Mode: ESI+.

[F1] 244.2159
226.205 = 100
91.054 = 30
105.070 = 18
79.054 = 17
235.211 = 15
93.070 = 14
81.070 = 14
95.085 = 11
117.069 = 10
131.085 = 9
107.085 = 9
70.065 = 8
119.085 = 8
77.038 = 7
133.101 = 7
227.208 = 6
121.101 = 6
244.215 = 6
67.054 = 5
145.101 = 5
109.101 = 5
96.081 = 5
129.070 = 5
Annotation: Neutral losses: H2O to 226.205. It comes off at 448 s.

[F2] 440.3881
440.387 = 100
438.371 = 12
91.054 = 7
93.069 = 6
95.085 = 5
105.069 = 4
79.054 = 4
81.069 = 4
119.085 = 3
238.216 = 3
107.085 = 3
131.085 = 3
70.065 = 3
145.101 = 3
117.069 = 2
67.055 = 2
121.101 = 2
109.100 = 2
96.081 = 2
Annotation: Main product ions: 105.069 C8H9+, 95.085 C7H11+, 93.069 C7H9+, 91.054 C7H7+. Ion formula probably C30H50NO+. Estimated probability 0.82. It comes off at 449 s.

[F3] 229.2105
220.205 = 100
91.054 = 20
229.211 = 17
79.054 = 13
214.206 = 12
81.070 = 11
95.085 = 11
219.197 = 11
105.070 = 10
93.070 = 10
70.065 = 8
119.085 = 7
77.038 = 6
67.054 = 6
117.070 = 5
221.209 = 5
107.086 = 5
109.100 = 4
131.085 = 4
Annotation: Unassigned. It comes off at 450 s.

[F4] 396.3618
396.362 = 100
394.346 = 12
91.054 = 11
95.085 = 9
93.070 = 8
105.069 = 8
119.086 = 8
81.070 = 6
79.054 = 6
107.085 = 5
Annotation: Main product ions: 95.085 C7H11+, 93.070 C7H9+, 91.054 C7H7+. Ion formula C28H46N+; adduct and structure open. Estimated probability 0.92. It comes off at 452 s.

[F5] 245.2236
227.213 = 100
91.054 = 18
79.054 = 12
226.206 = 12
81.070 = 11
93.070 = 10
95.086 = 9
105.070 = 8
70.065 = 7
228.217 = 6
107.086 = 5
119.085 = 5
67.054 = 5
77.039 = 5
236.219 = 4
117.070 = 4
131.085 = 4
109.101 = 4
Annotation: Neutral losses: H2O to 227.213. Low-mass fragments fit 95.086 C7H11+, 81.070 C6H9+, 70.065 C4H8N+. It comes off at 453 s.

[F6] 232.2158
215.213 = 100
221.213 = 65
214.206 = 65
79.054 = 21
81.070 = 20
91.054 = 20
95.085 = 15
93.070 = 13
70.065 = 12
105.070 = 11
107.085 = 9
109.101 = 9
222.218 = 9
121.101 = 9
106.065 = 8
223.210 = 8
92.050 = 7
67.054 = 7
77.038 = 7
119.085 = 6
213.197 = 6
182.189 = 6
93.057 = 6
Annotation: Neutral losses: H2O to 214.206. It comes off at 455 s.

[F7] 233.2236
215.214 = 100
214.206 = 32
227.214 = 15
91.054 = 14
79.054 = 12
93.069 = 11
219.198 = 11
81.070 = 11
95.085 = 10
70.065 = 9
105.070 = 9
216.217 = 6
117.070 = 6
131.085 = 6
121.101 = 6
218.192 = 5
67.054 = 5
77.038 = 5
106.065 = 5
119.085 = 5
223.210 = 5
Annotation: Neutral losses: H2O to 215.214. It comes off at 457 s.

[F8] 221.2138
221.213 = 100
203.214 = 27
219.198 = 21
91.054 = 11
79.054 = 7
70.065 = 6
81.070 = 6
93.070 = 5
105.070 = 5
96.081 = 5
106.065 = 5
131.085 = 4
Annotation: No annotation. It comes off at 458 s.

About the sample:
Sample origin: Leucetta (sponge)
Study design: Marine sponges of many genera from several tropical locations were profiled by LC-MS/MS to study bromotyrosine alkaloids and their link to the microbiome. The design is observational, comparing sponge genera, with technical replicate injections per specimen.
Material: frozen sponge tissue
Method: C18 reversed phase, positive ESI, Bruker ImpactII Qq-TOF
Extract: dichloromethane-methanol (1:1)
Setting: Solomon Islands
Dataset: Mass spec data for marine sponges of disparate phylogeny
Tags: Marine sponge, Natural products
